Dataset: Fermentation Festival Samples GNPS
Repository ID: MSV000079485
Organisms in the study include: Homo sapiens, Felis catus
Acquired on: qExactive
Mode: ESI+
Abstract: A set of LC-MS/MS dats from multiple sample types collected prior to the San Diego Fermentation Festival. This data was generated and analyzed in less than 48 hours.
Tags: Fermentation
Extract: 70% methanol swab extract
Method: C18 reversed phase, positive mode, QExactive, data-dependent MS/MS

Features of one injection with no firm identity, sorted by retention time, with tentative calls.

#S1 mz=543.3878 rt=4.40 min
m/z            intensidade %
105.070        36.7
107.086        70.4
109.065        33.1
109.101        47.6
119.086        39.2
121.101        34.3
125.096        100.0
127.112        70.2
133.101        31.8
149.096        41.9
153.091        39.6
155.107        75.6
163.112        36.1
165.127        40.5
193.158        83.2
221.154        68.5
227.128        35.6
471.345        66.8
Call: By mass alone: 165.127 C11H17O+, 163.112 C11H15O+, 155.107 C9H15O2+, 149.096 C10H13O+, 133.101 C10H13+, 127.112 C8H15O+, 125.096 C8H13O+, 119.086 C9H11+, 109.101 C8H13+, 109.065 C7H9O+, 107.086 C8H11+, 105.070 C8H9+. No confident formula. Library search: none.

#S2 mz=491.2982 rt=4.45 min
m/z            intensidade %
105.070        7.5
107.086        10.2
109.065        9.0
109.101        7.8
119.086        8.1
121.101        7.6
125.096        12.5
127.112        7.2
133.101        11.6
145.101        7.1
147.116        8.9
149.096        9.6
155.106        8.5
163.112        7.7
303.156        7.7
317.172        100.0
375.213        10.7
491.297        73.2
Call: By mass alone: 163.112 C11H15O+, 149.096 C10H13O+, 147.116 C11H15+, 145.101 C11H13+, 133.101 C10H13+, 127.112 C8H15O+, 125.096 C8H13O+, 119.086 C9H11+, 109.101 C8H13+, 109.065 C7H9O+, 107.086 C8H11+, 105.070 C8H9+. No confident formula. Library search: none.

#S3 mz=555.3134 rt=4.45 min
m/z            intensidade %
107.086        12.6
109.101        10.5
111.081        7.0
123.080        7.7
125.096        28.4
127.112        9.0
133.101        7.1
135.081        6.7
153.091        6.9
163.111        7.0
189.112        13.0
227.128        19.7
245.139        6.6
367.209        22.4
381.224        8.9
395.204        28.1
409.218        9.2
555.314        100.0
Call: By mass alone: 135.081 C9H11O+, 133.101 C10H13+, 127.112 C8H15O+, 125.096 C8H13O+, 123.080 C8H11O+, 111.081 C7H11O+, 109.101 C8H13+, 107.086 C8H11+. No confident formula. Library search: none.

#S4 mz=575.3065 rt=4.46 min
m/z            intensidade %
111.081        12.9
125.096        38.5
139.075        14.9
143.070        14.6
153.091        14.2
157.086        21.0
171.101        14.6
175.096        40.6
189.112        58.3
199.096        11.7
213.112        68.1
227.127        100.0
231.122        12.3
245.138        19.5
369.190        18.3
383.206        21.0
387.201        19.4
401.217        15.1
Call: By mass alone: 171.101 C9H15O3+, 157.086 C8H13O3+, 143.070 C7H11O3+, 125.096 C8H13O+, 111.081 C7H11O+. No confident formula. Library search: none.

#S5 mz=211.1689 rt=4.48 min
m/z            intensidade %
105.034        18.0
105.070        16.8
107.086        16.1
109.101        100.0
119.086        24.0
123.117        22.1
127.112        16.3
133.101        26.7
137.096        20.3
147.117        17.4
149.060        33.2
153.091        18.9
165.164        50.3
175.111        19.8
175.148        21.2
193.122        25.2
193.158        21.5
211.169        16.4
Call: By mass alone: 165.164 C12H21+, 137.096 C9H13O+, 127.112 C8H15O+, 123.117 C9H15+, 109.101 C8H13+, 107.086 C8H11+. No confident formula. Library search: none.

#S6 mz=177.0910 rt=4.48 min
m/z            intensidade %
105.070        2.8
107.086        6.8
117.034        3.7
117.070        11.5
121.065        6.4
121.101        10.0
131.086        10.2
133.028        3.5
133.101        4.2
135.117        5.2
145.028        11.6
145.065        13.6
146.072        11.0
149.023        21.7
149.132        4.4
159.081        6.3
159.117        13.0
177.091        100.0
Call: By mass alone: 133.101 C10H13+, 131.086 C10H11+, 121.065 C8H9O+, 117.070 C9H9+, 107.086 C8H11+, 105.070 C8H9+. No confident formula. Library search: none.

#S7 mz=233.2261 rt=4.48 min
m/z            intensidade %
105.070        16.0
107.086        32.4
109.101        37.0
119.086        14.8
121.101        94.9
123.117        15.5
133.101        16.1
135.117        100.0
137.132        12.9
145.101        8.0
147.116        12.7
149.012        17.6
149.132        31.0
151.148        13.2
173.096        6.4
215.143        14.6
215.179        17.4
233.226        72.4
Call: By mass alone: 151.148 C11H19+, 149.132 C11H17+, 147.116 C11H15+, 137.132 C10H17+, 135.117 C10H15+, 133.101 C10H13+, 123.117 C9H15+, 119.086 C9H11+, 109.101 C8H13+, 107.086 C8H11+, 105.070 C8H9+. No confident formula. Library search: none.

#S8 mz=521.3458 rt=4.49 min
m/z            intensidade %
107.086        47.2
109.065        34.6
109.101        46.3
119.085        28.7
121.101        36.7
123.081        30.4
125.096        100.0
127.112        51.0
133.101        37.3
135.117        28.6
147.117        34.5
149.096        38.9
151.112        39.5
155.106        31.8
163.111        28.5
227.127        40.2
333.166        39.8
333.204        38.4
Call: By mass alone: 163.111 C11H15O+, 155.106 C9H15O2+, 151.112 C10H15O+, 149.096 C10H13O+, 147.117 C11H15+, 135.117 C10H15+, 133.101 C10H13+, 127.112 C8H15O+, 125.096 C8H13O+, 123.081 C8H11O+, 119.085 C9H11+, 109.101 C8H13+, 109.065 C7H9O+, 107.086 C8H11+. No confident formula. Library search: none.

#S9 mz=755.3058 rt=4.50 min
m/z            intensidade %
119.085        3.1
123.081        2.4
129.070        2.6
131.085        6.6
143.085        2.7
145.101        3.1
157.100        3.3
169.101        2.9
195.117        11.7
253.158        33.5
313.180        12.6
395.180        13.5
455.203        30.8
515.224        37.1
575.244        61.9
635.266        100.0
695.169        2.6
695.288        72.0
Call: By mass alone: 131.085 C10H11+. No confident formula. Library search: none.

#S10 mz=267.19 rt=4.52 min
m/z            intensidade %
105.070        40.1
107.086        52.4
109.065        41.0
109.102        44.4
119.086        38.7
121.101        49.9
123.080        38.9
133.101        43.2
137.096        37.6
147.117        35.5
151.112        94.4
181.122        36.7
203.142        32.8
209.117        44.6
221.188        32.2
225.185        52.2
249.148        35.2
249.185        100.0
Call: By mass alone: 147.117 C11H15+, 133.101 C10H13+, 119.086 C9H11+, 109.102 C8H13+, 107.086 C8H11+, 105.070 C8H9+. No confident formula. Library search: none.

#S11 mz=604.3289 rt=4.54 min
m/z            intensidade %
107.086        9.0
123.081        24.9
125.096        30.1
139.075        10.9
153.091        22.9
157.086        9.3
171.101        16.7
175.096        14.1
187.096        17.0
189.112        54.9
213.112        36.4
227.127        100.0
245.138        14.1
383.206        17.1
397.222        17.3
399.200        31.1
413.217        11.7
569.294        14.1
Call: By mass alone: 157.086 C8H13O3+, 125.096 C8H13O+, 123.081 C8H11O+, 107.086 C8H11+. No confident formula. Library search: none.

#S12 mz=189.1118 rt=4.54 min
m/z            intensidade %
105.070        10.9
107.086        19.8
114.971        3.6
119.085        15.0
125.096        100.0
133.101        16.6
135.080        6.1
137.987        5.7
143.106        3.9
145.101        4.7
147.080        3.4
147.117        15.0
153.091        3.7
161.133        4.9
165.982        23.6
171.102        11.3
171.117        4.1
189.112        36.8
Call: By mass alone: 171.102 C9H15O3+, 125.096 C8H13O+. No confident formula. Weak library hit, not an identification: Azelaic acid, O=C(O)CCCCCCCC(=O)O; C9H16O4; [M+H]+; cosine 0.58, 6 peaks.

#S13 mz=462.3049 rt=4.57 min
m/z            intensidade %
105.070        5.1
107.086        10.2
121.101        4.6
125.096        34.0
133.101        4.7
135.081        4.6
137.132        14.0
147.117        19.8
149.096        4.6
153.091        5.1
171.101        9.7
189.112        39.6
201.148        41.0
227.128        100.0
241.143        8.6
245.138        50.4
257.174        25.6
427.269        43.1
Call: By mass alone: 147.117 C11H15+, 137.132 C10H17+, 125.096 C8H13O+, 107.086 C8H11+, 105.070 C8H9+. No confident formula. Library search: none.

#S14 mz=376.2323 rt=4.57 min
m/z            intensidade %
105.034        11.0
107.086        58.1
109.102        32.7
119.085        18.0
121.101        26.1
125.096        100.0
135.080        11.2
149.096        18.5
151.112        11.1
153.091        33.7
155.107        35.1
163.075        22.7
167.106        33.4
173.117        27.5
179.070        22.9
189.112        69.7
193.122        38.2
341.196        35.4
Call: By mass alone: 155.107 C9H15O2+, 151.112 C10H15O+, 125.096 C8H13O+, 119.085 C9H11+, 109.102 C8H13+, 107.086 C8H11+. No confident formula. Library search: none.

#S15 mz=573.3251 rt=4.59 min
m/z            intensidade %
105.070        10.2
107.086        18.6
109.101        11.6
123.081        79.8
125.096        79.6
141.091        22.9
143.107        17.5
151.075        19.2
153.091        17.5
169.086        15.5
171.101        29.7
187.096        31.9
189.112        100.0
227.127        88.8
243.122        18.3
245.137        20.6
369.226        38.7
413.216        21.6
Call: By mass alone: 171.101 C9H15O3+, 143.107 C8H15O2+, 141.091 C8H13O2+, 125.096 C8H13O+, 123.081 C8H11O+, 109.101 C8H13+, 107.086 C8H11+, 105.070 C8H9+. No confident formula. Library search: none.

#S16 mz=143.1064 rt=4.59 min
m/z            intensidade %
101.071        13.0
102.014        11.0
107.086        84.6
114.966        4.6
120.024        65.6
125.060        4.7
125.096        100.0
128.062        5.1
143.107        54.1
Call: By mass alone: 125.096 C8H13O+, 101.071 C4H9N2O+. No confident formula. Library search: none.

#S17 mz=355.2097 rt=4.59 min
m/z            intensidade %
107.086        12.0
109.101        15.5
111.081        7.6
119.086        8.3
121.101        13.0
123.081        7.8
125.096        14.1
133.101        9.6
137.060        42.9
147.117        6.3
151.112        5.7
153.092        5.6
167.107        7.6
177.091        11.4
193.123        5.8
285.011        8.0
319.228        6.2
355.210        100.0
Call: By mass alone: 151.112 C10H15O+, 147.117 C11H15+, 133.101 C10H13+, 125.096 C8H13O+, 123.081 C8H11O+, 119.086 C9H11+, 111.081 C7H11O+, 109.101 C8H13+, 107.086 C8H11+. No confident formula. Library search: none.

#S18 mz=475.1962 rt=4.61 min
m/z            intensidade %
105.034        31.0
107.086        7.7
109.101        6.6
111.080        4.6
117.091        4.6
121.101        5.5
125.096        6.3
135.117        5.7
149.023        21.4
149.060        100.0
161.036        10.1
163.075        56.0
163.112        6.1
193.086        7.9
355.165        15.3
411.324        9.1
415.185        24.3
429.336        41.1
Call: By mass alone: 163.112 C11H15O+, 135.117 C10H15+, 125.096 C8H13O+, 109.101 C8H13+, 107.086 C8H11+. No confident formula. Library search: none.

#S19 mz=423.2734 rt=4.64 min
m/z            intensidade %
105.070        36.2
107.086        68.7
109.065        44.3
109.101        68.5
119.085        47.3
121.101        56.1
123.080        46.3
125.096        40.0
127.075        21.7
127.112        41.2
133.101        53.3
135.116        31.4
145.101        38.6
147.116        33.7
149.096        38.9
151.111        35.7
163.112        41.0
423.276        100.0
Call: By mass alone: 163.112 C11H15O+, 151.111 C10H15O+, 149.096 C10H13O+, 147.116 C11H15+, 145.101 C11H13+, 135.116 C10H15+, 133.101 C10H13+, 127.112 C8H15O+, 127.075 C7H11O2+, 125.096 C8H13O+, 123.080 C8H11O+, 119.085 C9H11+, 109.101 C8H13+, 109.065 C7H9O+, 107.086 C8H11+, 105.070 C8H9+. No confident formula. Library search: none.

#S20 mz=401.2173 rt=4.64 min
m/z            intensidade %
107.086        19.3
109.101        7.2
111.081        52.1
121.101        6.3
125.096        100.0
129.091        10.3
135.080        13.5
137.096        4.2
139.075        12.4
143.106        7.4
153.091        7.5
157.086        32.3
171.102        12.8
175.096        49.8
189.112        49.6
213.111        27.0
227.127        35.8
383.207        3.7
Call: By mass alone: 171.102 C9H15O3+, 157.086 C8H13O3+, 153.091 C9H13O2+, 143.106 C8H15O2+, 135.080 C9H11O+, 129.091 C7H13O2+, 125.096 C8H13O+, 111.081 C7H11O+, 109.101 C8H13+, 107.086 C8H11+. No confident formula. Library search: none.

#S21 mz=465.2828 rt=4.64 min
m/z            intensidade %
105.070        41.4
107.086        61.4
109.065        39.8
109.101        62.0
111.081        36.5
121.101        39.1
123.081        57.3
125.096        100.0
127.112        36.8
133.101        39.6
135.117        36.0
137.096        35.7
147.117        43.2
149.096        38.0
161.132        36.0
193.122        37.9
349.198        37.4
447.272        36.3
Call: By mass alone: 161.132 C12H17+, 149.096 C10H13O+, 147.117 C11H15+, 135.117 C10H15+, 133.101 C10H13+, 127.112 C8H15O+, 125.096 C8H13O+, 123.081 C8H11O+, 111.081 C7H11O+, 109.101 C8H13+, 109.065 C7H9O+, 107.086 C8H11+, 105.070 C8H9+. No confident formula. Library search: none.

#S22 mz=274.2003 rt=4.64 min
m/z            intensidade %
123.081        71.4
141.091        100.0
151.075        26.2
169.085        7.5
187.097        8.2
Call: By mass alone: 141.091 C8H13O2+. No confident formula. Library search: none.

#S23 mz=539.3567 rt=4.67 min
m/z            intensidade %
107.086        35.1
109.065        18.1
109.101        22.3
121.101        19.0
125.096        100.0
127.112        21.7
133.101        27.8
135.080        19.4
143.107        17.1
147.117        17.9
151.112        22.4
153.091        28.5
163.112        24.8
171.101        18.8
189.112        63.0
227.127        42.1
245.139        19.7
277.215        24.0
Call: By mass alone: 163.112 C11H15O+, 153.091 C9H13O2+, 151.112 C10H15O+, 147.117 C11H15+, 143.107 C8H15O2+, 135.080 C9H11O+, 133.101 C10H13+, 127.112 C8H15O+, 125.096 C8H13O+, 109.101 C8H13+, 109.065 C7H9O+, 107.086 C8H11+. No confident formula. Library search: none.

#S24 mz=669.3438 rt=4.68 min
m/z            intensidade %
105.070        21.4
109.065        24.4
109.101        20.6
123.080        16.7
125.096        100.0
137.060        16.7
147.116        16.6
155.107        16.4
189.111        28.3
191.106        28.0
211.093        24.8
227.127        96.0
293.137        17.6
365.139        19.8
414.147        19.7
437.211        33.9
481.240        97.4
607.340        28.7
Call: By mass alone: 147.116 C11H15+, 137.060 C8H9O2+, 125.096 C8H13O+, 123.080 C8H11O+, 109.101 C8H13+, 109.065 C7H9O+, 105.070 C8H9+. No confident formula. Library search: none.

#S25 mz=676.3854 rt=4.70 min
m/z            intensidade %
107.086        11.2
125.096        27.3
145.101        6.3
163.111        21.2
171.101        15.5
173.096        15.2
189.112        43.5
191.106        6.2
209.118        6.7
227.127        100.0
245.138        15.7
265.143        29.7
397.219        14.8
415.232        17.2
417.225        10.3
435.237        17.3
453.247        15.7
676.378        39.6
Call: By mass alone: 171.101 C9H15O3+, 145.101 C11H13+, 125.096 C8H13O+, 107.086 C8H11+. No confident formula. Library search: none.
